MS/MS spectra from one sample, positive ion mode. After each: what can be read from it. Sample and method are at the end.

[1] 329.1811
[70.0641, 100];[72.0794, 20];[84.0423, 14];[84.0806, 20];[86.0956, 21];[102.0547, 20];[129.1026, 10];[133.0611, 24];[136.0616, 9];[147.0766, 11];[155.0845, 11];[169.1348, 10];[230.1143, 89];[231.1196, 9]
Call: C14H25N4O5+; most likely C14H24N4O5 as [M+H]+. No structure assigned. A better scan would help confirm this. Estimated probability 0.70. RT = 177 s.
Ranked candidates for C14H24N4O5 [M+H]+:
CC(C)C(N)C(=O)N1CCCC1C(=O)NCC(=O)NCC(=O)O 0.11
CC(C)C(NC(=O)CNC(=O)CNC(=O)C1CCCN1)C(=O)O 0.07
Val-Pro-Asn, CC(C)C(N)C(=O)N1CCCC1C(=O)NC(CC(N)=O)C(=O)O 0.05
CC(C)C(N)C(=O)NCC(=O)N1CCCC1C(=O)NCC(=O)O 0.03
none of these 0.74
Peak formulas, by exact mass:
230.1143 C9H16N3O4+ loss of C5H9NO
169.1348 C9H17N2O+ loss of C5H8N2O4
147.0766 C5H11N2O3+ loss of C9H14N2O2
136.0616 C4H10NO4+ loss of C10H15N3O
133.0611 C4H9N2O3+ loss of C10H16N2O2
129.1026 C6H13N2O+
102.0547 C4H8NO2+
86.0956 C5H12N+
84.0806 C5H10N+

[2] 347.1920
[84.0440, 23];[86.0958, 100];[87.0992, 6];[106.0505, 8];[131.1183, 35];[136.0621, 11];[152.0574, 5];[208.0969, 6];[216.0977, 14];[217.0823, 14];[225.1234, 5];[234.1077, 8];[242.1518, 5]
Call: [M+H]+ of C14H26N4O6; a weak lead is Leu-Gln-Ser, CC(C)CC(N)C(=O)NC(CCC(N)=O)C(=O)NC(CO)C(=O)O or something close to it. Estimated probability 0.51. RT = 168 s.
Ranked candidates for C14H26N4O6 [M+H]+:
Leu-Gln-Ser, CC(C)CC(N)C(=O)NC(CCC(N)=O)C(=O)NC(CO)C(=O)O 0.36
Ile-Gln-Ser, CCC(C)C(N)C(=O)NC(CCC(N)=O)C(=O)NC(CO)C(=O)O 0.09
none of these 0.55
Peak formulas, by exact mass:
225.1234 C11H17N2O3+ loss of C3H10N2O3
217.0823 C8H13N2O5+ loss of C6H14N2O
216.0977 C8H14N3O4+ loss of C6H13NO2
208.0969 C11H14NO3+ loss of C3H13N3O3
131.1183 C6H15N2O+
106.0505 C3H8NO3+
86.0958 C5H12N+
84.0440 C4H6NO+

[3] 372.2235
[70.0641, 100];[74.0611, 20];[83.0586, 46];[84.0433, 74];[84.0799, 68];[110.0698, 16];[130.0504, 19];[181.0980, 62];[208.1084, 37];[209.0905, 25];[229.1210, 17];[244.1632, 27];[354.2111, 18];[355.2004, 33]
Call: The ion is C16H30N5O5+. A better scan would help confirm this. RT = 172 s

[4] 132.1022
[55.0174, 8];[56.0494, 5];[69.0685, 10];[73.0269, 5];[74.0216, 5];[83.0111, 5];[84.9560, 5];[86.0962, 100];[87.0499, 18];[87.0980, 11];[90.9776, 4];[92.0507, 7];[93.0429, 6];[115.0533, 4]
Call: C6H14NO2+; most likely C6H13NO2 as [M+H]+. No structure assigned. A better scan would help confirm this. Estimated probability 0.83. RT = 181 s.
Ranked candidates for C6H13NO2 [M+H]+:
Isoleucine, CCC(C)C(N)C(=O)O 0.26
Leucine, CC(C)CC(N)C(=O)O 0.06
Norleucine, CCCCC(N)C(=O)O 0.04
none of these 0.64
Peak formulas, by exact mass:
86.0962 C5H12N+ loss of CH2O2
56.0494 C3H6N+ loss of C3H8O2
55.0174 C3H3O+ loss of C3H11NO

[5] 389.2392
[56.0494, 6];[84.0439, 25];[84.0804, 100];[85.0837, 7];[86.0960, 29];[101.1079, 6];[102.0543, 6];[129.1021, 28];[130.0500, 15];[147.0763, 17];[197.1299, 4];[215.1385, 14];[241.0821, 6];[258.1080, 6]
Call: C17H33N4O6+; most likely C17H32N4O6 as [M+H]+. No structure assigned. Estimated probability 0.97. RT = 180 s.
Ranked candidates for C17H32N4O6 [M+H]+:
Lys-Glu-Ile, CCC(C)C(NC(=O)C(CCC(=O)O)NC(=O)C(N)CCCCN)C(=O)O 0.08
Lys-Glu-Leu, CC(C)CC(NC(=O)C(CCC(=O)O)NC(=O)C(N)CCCCN)C(=O)O 0.08
none of these 0.84
Peak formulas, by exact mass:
258.1080 C10H16N3O5+ loss of C7H17NO
215.1385 C10H19N2O3+ loss of C7H14N2O3
147.0763 C5H11N2O3+
130.0500 C5H8NO3+
129.1021 C6H13N2O+
102.0543 C4H8NO2+
101.1079 C5H13N2+
86.0960 C5H12N+
84.0804 C5H10N+
84.0439 C4H6NO+
56.0494 C3H6N+

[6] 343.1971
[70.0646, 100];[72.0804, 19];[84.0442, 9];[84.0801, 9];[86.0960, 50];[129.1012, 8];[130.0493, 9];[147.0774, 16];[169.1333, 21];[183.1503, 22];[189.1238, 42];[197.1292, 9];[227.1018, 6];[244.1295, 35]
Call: [M+H]+ of C15H26N4O5; a weak lead is Val-Pro-Gln, CC(C)C(N)C(=O)N1CCCC1C(=O)NC(CCC(N)=O)C(=O)O or something close to it. Estimated probability 0.55. RT = 177 s.
Ranked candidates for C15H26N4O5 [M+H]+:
Val-Pro-Gln, CC(C)C(N)C(=O)N1CCCC1C(=O)NC(CCC(N)=O)C(=O)O 0.55
none of these 0.45
Peak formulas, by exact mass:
244.1295 C10H18N3O4+ loss of C5H9NO
197.1292 C10H17N2O2+ loss of C5H10N2O3
189.1238 C8H17N2O3+ loss of C7H10N2O2
183.1503 C10H19N2O+ loss of C5H8N2O4
169.1333 C9H17N2O+ loss of C6H10N2O4
147.0774 C5H11N2O3+ loss of C10H16N2O2
130.0493 C5H8NO3+
86.0960 C5H12N+
84.0801 C5H10N+
84.0442 C4H6NO+
72.0804 C4H10N+
70.0646 C4H8N+

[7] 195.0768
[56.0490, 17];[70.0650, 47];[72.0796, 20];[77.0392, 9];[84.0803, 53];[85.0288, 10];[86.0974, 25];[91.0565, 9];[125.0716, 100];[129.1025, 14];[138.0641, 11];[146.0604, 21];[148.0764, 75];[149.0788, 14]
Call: Best ion formula, uncertain: C9H11N2O3+. RT = 168 s

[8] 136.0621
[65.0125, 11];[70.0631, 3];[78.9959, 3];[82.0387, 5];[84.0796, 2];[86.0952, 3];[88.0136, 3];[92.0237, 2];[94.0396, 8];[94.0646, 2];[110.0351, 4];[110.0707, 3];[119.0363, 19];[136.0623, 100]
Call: The ion is C5H6N5+. RT = 166 s

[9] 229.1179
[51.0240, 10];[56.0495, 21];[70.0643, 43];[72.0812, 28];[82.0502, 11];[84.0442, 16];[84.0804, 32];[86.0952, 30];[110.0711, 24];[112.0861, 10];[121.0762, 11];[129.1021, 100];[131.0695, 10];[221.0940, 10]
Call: Best ion formula, uncertain: C10H17N2O4+. Estimated probability 0.83. RT = 170 s.
Peak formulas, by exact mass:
131.0695 C6H11O3+ loss of C4H6N2O
129.1021 C6H13N2O+ loss of C4H4O3
121.0762 C7H9N2+ loss of C3H8O4
84.0804 C5H10N+ loss of C5H7NO4
84.0442 C4H6NO+ loss of C6H11NO3
72.0812 C4H10N+ loss of C6H7NO4
70.0643 C4H8N+ loss of C6H9NO4
56.0495 C3H6N+ loss of C7H11NO4
51.0240 C4H3+ loss of C6H14N2O4

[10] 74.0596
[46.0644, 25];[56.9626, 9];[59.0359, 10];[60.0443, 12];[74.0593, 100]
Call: Best ion formula, uncertain: C3H8NO+. May be an in-source fragment. Estimated probability 0.81. RT = 170 s.
Peak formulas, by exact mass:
74.0593 C3H8NO+ (precursor)
60.0443 C2H6NO+ loss of CH2
46.0644 C2H8N+ loss of CO

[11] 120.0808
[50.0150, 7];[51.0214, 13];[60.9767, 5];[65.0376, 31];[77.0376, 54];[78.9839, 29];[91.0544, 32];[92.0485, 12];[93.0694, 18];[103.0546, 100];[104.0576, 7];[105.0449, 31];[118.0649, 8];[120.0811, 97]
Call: The ion is C8H10N+. A better scan would help confirm this. RT = 172 s

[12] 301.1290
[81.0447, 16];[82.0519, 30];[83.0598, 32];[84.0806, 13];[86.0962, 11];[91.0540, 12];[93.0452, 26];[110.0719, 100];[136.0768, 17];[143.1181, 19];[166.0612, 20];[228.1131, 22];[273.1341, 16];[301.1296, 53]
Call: C15H17N4O3+; most likely C15H16N4O3 as [M+H]+. No structure assigned. Likely class: Carboxylic acids and derivatives. Estimated probability 0.88. RT = 168 s.
Ranked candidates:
O=C1NC(Cc2cnc[nH]2)C(=O)NC1Cc1ccc(O)cc1 as [M+H]+ (in silico) 0.19
YH dipeptide, NC(Cc1ccc(O)cc1)C(=O)NC(Cc1cnc[nH]1)C(=O)O as [M+H-H2O]+ 0.05
none of these 0.76
Peak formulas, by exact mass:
301.1296 C15H17N4O3+ (precursor)
273.1341 C14H17N4O2+ loss of CO
228.1131 C13H14N3O+ loss of C2H3NO2
166.0612 C7H8N3O2+ loss of C8H9NO
136.0768 C8H10NO+ loss of C7H7N3O2
110.0719 C5H8N3+ loss of C10H9NO3
93.0452 C5H5N2+
91.0540 C7H7+
86.0962 C5H12N+
84.0806 C5H10N+
83.0598 C4H7N2+
81.0447 C4H5N2+

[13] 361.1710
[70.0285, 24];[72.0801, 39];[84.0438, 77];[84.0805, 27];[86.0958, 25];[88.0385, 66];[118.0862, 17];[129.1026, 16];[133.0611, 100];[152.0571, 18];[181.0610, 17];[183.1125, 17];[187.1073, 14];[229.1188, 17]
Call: [M+H]+ of C14H24N4O7; a weak lead is Asp-Gln-Val, CC(C)C(NC(=O)C(CCC(N)=O)NC(=O)C(N)CC(=O)O)C(=O)O or something close to it. Estimated probability 0.69. RT = 172 s.
Ranked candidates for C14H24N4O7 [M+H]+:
Asp-Gln-Val, CC(C)C(NC(=O)C(CCC(N)=O)NC(=O)C(N)CC(=O)O)C(=O)O 0.69
none of these 0.31
Peak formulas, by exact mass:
229.1188 C10H17N2O4+ loss of C4H8N2O3
187.1073 C8H15N2O3+ loss of C6H10N2O4
183.1125 C9H15N2O2+ loss of C5H10N2O5
181.0610 C8H9N2O3+ loss of C6H16N2O4
133.0611 C4H9N2O3+
129.1026 C6H13N2O+
118.0862 C5H12NO2+
86.0958 C5H12N+
84.0805 C5H10N+
84.0438 C4H6NO+
72.0801 C4H10N+
70.0285 C3H4NO+

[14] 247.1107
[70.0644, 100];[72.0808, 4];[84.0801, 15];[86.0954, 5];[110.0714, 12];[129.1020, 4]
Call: Best ion formula, uncertain: C10H19N2O3S+. The call may need more than this one scan. Estimated probability 0.75. RT = 175 s.
Ranked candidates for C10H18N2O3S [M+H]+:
Prolyl-Methionine, CSCCC(NC(=O)C1CCCN1)C(=O)O 0.36
none of these 0.64
Peak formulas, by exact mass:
129.1020 C6H13N2O+ loss of C4H6O2S
84.0801 C5H10N+ loss of C5H9NO3S
72.0808 C4H10N+ loss of C6H9NO3S
70.0644 C4H8N+ loss of C6H11NO3S

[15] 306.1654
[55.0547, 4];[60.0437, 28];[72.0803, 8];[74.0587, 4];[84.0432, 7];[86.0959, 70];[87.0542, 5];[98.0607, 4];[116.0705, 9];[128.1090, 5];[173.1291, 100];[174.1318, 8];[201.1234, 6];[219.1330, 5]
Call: C12H24N3O6+; most likely C12H23N3O6 as [M+H]+. No structure assigned. Estimated probability 0.96. RT = 168 s.
Ranked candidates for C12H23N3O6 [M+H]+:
Ser-Leu-Ser, CC(C)CC(NC(=O)C(N)CO)C(=O)NC(CO)C(=O)O 0.16
Ser-Ile-Ser, CCC(C)C(NC(=O)C(N)CO)C(=O)NC(CO)C(=O)O 0.04
none of these 0.80
Peak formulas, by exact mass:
201.1234 C9H17N2O3+ loss of C3H7NO3
173.1291 C8H17N2O2+ loss of C4H7NO4
116.0705 C5H10NO2+ loss of C7H14N2O4
98.0607 C5H8NO+
86.0959 C5H12N+
72.0803 C4H10N+
60.0437 C2H6NO+
55.0547 C4H7+

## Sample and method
Source: Pseudomonas aeruginosa
Mass spectrometer: timsTOF Pro
Preparation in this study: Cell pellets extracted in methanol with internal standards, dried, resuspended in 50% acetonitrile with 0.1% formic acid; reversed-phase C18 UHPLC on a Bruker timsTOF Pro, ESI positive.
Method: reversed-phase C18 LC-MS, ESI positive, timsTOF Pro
Extract: methanol
Material: bacterial cell pellet
Time: grown to OD600 about 2
Strain: isolate ZG302383
Medium: LB medium
Project: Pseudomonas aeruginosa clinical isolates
